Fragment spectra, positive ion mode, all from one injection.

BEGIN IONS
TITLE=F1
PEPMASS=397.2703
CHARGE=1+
60.0453 6 C2H6NO+
67.0551 4
68.0503 6 C4H6N+
79.0545 2
81.0702 2
82.0657 2
85.0290 2
93.0705 2
95.0861 2
105.0183 2
106.0505 8 C3H8NO3+
109.1016 2
126.1285 2
127.0388 2
138.1281 17 C9H16N+
150.1279 3
179.1064 2
246.2221 2
264.2327 4 C17H30NO+
274.2166 3
292.2277 95 C18H30NO2+
293.2315 20
310.2374 7
311.2414 2
335.2706 3
379.2606 6 C21H35N2O4+
380.2441 2
397.2709 100 precursor
END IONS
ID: Likely formula C21H36N2O5 ([M+H]+, ion C21H37N2O5+). Class: Carboxylic acids and derivatives. Confidence 0.85. tR 655 s.

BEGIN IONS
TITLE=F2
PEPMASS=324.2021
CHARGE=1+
67.0551 40 C5H7+
69.0344 14 C4H5O+
71.0499 10 C4H7O+
81.0706 15 C6H9+
85.0292 68 C4H5O2+
91.0548 10 C7H7+
93.0704 9 C7H9+
95.0496 10 C6H7O+
95.0863 15 C7H11+
97.0292 14 C5H5O2+
107.0497 15 C7H7O+
109.0652 11 C7H9O+
109.1018 49 C8H13+
123.0812 10 C8H11O+
127.0396 32 C6H7O3+
133.0288 10 C8H5O2+
137.0598 13 C8H9O2+
145.0502 23 C6H9O4+
145.1224 10 C8H17O2+
163.0606 35 C6H11O5+
204.1381 15
261.0419 18
288.1966 65
289.1790 12
289.2024 9
306.2071 100
307.1890 11
307.2122 12
END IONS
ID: Likely formula C14H26O7 ([M+NH4]+, ion C14H30NO7+). Confidence 0.95. tR 655 s.

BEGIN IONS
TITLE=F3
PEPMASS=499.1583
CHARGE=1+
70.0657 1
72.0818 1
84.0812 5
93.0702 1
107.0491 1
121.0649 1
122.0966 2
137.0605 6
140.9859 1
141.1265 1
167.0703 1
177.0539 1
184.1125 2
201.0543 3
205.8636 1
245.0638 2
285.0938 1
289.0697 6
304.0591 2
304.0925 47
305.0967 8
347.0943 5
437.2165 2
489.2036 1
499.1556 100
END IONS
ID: By mass alone: 137.0605 C8H9O2+, 84.0812 C5H10N+. No formula scored well. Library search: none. tR 655 s.

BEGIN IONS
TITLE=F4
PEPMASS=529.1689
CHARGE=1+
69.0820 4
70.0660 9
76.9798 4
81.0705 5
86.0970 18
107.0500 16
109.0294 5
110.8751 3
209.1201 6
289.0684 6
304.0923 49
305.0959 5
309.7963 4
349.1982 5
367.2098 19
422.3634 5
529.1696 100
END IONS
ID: By mass alone: 109.0294 C6H5O2+, 107.0500 C7H7O+, 86.0970 C5H12N+, 81.0705 C6H9+. No formula scored well. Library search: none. tR 656 s.

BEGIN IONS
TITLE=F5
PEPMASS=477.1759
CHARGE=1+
69.0341 8 C4H5O+
70.0659 5
81.0342 8 C5H5O+
93.0705 5 C7H9+
107.0498 23 C7H7O+
123.0441 5 C7H7O2+
127.0394 5 C6H7O3+
129.0549 4 C6H9O3+
137.0598 14 C8H9O2+
145.0651 5 C10H9O+
149.0608 5 C9H9O2+
151.0396 44 C8H7O3+
153.0547 7 C8H9O3+
163.0754 16 C10H11O2+
175.0759 5 C11H11O2+
178.0623 6
181.0504 5 C9H9O4+
191.0703 4
193.0862 23 C11H13O3+
203.0709 15 C12H11O3+
221.0816 41 C12H13O4+
249.0761 22 C13H13O5+
251.0914 6
253.1077 26 C13H17O5+
263.0912 20
281.1026 100 C14H17O6+
282.1061 15
477.1762 49 precursor
END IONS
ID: Tentative composition C24H29O10+. Confidence 0.79. tR 657 s.

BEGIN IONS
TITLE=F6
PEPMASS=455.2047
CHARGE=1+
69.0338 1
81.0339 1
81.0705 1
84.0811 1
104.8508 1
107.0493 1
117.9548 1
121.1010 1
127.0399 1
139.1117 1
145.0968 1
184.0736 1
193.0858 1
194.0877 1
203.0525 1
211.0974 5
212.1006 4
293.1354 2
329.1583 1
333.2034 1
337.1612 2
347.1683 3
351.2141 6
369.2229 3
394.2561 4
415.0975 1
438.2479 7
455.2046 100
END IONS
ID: By mass alone: 127.0399 C6H7O3+, 107.0493 C7H7O+, 84.0811 C5H10N+, 81.0705 C6H9+, 81.0339 C5H5O+, 69.0338 C4H5O+. No formula scored well. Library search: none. tR 657 s.

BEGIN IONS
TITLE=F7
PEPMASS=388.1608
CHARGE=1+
55.0187 13 C3H3O+
61.0294 9 C2H5O2+
69.0343 24 C4H5O+
73.0292 15 C3H5O2+
81.0343 19 C5H5O+
85.0292 100 C4H5O2+
89.0605 12 C4H9O2+
97.0292 24 C5H5O2+
101.0240 67 C4H5O3+
107.0497 12 C7H7O+
109.0289 17 C6H5O2+
119.0345 35 C4H7O4+
127.0395 50 C6H7O3+
131.0498 10 C9H7O+
137.0600 13 C8H9O2+
145.0499 64 C6H9O4+
161.0600 9 C10H9O2+
167.0707 14 C9H11O3+
177.0552 21 C10H9O3+
181.0500 87 C9H9O4+
189.0915 22 C12H13O2+
209.0815 12 C11H13O4+
219.1019 19 C13H15O3+
221.0807 15
245.0662 18 C10H13O7+
263.0765 17
371.1501 96
371.2219 13
END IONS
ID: Likely formula C17H22O9 ([M+NH4]+, ion C17H26NO9+). Confidence 0.79. tR 657 s.

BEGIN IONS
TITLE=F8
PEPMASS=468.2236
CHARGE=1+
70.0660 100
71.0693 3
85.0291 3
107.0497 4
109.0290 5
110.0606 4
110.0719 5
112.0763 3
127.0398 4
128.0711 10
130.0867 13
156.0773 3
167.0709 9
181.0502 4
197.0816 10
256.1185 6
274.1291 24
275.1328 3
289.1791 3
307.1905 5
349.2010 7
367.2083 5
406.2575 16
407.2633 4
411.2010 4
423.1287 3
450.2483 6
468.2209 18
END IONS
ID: By mass alone: 130.0867 C6H12NO2+, 128.0711 C6H10NO2+, 110.0719 C5H8N3+, 109.0290 C6H5O2+. No formula scored well. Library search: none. tR 658 s.

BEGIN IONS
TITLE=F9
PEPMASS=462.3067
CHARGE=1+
69.0708 8 C5H9+
70.0659 9
71.0499 12 C4H7O+
81.0706 12 C6H9+
84.0816 12
85.0292 13 C4H5O2+
85.0656 54 C5H9O+
93.0705 23 C7H9+
105.0703 8 C8H9+
107.0861 15 C8H11+
123.0443 13 C7H7O2+
130.0650 10
131.0497 9 C9H7O+
133.1022 11 C10H13+
137.0602 100 C8H9O2+
137.0962 10 C9H13O+
147.1169 8 C11H15+
149.1329 12 C11H17+
151.1123 9 C10H15O+
161.0610 8 C10H9O2+
188.0709 47 C11H10NO2+
201.1640 12 C15H21+
203.1812 9 C15H23+
205.0998 8
219.1756 53 C15H23O+
255.1023 60
341.1495 24
462.3114 17 precursor
END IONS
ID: Tentative composition C23H44NO8+. This spectrum alone may not be enough to confirm it. Confidence 0.64. tR 658 s.

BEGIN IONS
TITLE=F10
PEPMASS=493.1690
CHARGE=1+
69.0342 2 C4H5O+
74.0607 5
85.0293 12 C4H5O2+
86.0969 1
93.0705 2 C7H9+
97.0291 2 C5H5O2+
102.0555 1
105.0705 2 C8H9+
107.0497 5 C7H7O+
107.0861 4 C8H11+
120.0659 8
127.0395 5 C6H7O3+
133.1017 2 C10H13+
135.1171 2 C10H15+
137.0599 9 C8H9O2+
145.0496 2 C6H9O4+
151.0753 2 C9H11O2+
167.0709 2 C9H11O3+
190.0500 1
193.1226 4 C12H17O2+
201.0532 2 C10H10NaO3+
247.0583 35 C11H12NaO5+
248.0625 5
269.1002 26 C11H18NaO6+
270.1041 2
394.2584 2
448.2912 5
493.1687 100 precursor
END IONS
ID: Likely formula C22H30O11 ([M+Na]+, ion C22H30NaO11+). Confidence 0.90. tR 658 s.

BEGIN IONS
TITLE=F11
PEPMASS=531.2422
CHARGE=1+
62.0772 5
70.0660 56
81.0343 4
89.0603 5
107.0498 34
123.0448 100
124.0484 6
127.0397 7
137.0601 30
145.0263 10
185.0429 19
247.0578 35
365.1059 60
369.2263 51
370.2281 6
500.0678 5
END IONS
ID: By mass alone: 127.0397 C6H7O3+, 123.0448 C7H7O2+, 107.0498 C7H7O+. No formula scored well. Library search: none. tR 658 s.

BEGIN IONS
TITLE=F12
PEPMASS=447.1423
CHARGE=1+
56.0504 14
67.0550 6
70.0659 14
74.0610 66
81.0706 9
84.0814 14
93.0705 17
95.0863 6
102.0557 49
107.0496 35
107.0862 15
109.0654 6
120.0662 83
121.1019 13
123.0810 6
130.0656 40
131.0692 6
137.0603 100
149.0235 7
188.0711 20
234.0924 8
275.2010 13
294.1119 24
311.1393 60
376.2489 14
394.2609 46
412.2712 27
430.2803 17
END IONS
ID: By mass alone: 130.0656 C9H8N+, 123.0810 C8H11O+, 121.1019 C9H13+, 120.0662 C4H10NO3+, 109.0654 C7H9O+, 107.0862 C8H11+, 107.0496 C7H7O+, 102.0557 C4H8NO2+, 95.0863 C7H11+, 93.0705 C7H9+, 84.0814 C5H10N+, 81.0706 C6H9+, 70.0659 C4H8N+, 67.0550 C5H7+. No formula scored well. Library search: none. tR 659 s.

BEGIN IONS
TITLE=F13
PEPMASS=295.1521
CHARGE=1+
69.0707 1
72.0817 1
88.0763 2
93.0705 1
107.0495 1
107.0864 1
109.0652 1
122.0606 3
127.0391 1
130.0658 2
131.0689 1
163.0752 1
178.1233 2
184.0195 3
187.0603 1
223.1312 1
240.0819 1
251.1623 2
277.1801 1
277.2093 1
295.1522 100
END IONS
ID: The ion is C14H24NaO5+. This ion alone may not settle the call. tR 660 s.

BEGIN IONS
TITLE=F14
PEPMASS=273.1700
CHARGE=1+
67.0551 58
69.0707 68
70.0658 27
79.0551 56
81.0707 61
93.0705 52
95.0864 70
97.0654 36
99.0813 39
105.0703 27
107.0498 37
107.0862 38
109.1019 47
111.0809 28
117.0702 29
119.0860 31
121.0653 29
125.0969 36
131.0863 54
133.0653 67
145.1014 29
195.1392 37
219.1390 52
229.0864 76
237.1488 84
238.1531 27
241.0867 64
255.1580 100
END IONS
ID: Losses from the precursor: 2 H2O to 237.1488, 3 H2O to 219.1390. By mass alone: 125.0969 C8H13O+, 111.0809 C7H11O+, 109.1019 C8H13+, 107.0862 C8H11+, 99.0813 C6H11O+, 97.0654 C6H9O+, 95.0864 C7H11+, 93.0705 C7H9+, 81.0707 C6H9+, 79.0551 C6H7+, 70.0658 C4H8N+. No formula scored well. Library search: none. tR 660 s.

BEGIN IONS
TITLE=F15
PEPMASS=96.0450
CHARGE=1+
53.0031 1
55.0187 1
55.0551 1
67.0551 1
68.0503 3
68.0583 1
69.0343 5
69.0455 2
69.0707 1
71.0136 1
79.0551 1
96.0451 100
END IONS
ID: Losses from the precursor: HCN to 69.0343, CO to 68.0503. By mass alone: 68.0503 C4H6N+. No formula scored well. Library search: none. tR 660 s.

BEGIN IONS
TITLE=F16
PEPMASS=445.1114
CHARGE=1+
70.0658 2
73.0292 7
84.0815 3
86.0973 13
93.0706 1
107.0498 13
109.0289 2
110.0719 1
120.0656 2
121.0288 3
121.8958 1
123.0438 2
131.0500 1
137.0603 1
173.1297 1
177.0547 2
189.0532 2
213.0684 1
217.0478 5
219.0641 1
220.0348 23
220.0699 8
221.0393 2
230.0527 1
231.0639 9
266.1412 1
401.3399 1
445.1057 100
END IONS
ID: By mass alone: 173.1297 C8H17N2O2+, 137.0603 C8H9O2+, 121.0288 C7H5O2+, 110.0719 C5H8N3+, 109.0289 C6H5O2+, 107.0498 C7H7O+, 86.0973 C5H12N+, 84.0815 C5H10N+, 73.0292 C3H5O2+, 70.0658 C4H8N+. No formula scored well. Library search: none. tR 661 s.

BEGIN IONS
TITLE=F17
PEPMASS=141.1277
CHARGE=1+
53.0031 6
55.0551 3
57.0708 3
67.0551 9 C5H7+
68.0503 3
69.0707 3
71.0500 63 C4H7O+
71.0864 93 C5H11+
72.0533 5
72.0898 8
81.0707 26 C6H9+
82.0659 3
82.0741 3
85.0656 4 C5H9O+
95.0863 8 C7H11+
96.0452 12
96.0815 7
97.0292 3
99.0812 58 C6H11O+
100.0765 6
100.0845 7
114.0555 4
114.0919 3
123.0559 4
123.1172 3
124.0399 17
124.0764 5
141.1278 100 precursor
END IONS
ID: Likely formula C9H16O ([M+H]+, ion C9H17O+). Confidence 0.72. tR 661 s.
Possible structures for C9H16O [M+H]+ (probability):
- 1-Nonen-4-one, C=CCC(=O)CCCCC, p=12%
- not listed, p=88%

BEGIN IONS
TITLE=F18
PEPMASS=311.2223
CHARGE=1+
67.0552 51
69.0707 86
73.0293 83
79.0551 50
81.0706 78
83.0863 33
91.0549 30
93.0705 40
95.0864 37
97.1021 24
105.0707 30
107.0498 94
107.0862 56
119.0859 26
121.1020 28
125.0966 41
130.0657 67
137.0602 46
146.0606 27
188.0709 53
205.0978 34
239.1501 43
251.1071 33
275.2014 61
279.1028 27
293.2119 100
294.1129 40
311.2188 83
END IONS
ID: Losses from the precursor: H2O to 293.2119, 2 H2O to 275.2014. By mass alone: 130.0657 C9H8N+, 125.0966 C8H13O+, 121.1020 C9H13+, 119.0859 C9H11+, 107.0862 C8H11+, 107.0498 C7H7O+, 105.0707 C8H9+, 97.1021 C7H13+, 95.0864 C7H11+, 93.0705 C7H9+, 91.0549 C7H7+, 83.0863 C6H11+, 81.0706 C6H9+, 79.0551 C6H7+. No formula scored well. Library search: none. tR 661 s.

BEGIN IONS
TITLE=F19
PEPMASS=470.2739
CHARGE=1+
67.0551 2 C5H7+
81.0707 4 C6H9+
85.0292 3 C4H5O2+
95.0863 5 C7H11+
107.0862 5 C8H11+
121.1016 2 C9H13+
131.0860 3 C10H11+
149.1332 2 C11H17+
163.1483 3 C12H19+
173.1330 13 C13H17+
191.1439 4 C13H19O+
209.1542 14 C13H21O2+
210.1576 3
227.1648 12 C13H23O3+
255.1602 5 C14H23O4+
273.1701 9 C14H25O5+
291.1808 20 C14H27O6+
292.1833 3
351.2148 12
352.2195 2
369.2255 8
370.2285 2
408.2733 30 C21H39NNaO5+
409.2769 8
426.2472 3 C20H37NNaO7+
452.2643 6 C22H39NNaO7+
453.2662 2
470.2745 100 precursor
END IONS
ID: Likely formula C22H41NO8 ([M+Na]+, ion C22H41NNaO8+). This scan alone may not settle the call. Confidence 0.72. tR 662 s.

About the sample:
Species: Cyrtopodium glutiniferum
Acquired on: Q Exactive Plus
Preparation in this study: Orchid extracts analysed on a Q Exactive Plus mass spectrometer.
Study design: Extracts of the orchid Cyrtopodium glutiniferum from the Brazilian Atlantic Forest were profiled by LC-MS for bioprospecting of potentially therapeutic compounds. Runs come from two sample groups, each with three samples injected in triplicate.
Study: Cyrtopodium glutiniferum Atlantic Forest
